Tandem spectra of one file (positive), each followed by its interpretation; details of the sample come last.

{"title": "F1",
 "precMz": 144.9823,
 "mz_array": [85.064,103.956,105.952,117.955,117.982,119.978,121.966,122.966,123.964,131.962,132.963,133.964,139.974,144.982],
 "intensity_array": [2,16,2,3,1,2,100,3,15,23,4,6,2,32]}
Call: Likely inorganic or metal-containing ion. It comes off at 596 s.

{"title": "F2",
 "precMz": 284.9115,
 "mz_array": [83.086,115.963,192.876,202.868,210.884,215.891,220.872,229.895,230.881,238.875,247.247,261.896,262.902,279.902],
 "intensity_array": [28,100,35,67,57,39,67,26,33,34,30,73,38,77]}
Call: Likely inorganic or metal-containing ion. It comes off at 596 s.

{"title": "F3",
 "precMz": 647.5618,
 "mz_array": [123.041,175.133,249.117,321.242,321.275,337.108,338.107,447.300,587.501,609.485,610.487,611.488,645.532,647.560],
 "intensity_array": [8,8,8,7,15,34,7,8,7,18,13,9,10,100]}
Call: Best ion formula, uncertain: C39H76NaO5+. Another ion of the same compound would help confirm this. It comes off at 597 s.

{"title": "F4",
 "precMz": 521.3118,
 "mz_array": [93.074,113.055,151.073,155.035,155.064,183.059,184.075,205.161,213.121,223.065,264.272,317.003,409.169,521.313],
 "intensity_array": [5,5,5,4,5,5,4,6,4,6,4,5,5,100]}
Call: Fragments with one fitting formula: 155.035 C7H7O4+. No confident formula. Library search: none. It comes off at 597 s.

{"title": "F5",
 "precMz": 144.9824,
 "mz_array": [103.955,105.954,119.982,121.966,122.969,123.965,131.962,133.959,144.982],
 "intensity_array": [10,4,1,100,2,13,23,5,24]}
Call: Likely inorganic or metal-containing ion. It comes off at 597 s.

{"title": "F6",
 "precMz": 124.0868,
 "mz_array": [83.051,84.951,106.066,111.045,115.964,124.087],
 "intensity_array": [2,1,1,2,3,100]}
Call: Composition C6H10N3+; not identified further. A better scan would help confirm this. It comes off at 598 s.

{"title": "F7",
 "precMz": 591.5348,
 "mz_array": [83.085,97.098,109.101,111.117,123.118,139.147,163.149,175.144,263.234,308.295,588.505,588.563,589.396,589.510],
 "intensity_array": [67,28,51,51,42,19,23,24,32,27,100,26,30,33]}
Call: Best ion formula, uncertain: C38H71O4+. A better scan would help confirm this. It comes off at 598 s.

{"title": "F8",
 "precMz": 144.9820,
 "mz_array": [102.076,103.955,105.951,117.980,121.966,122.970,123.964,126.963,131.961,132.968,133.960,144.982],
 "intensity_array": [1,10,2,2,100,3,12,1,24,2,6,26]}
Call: Likely inorganic or metal-containing ion. It comes off at 598 s.

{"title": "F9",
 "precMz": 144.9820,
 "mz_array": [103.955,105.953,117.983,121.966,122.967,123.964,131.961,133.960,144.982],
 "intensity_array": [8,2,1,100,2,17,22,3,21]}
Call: Likely inorganic or metal-containing ion. It comes off at 599 s.

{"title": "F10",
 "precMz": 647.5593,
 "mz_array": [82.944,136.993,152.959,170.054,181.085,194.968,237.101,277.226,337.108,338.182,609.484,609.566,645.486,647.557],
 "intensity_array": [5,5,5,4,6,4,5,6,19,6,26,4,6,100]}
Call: Best ion formula, uncertain: C39H76NaO5+. Another ion of the same compound would help confirm this. It comes off at 599 s.

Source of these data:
Mass spectrometer: maXis
Run type: blank
Study: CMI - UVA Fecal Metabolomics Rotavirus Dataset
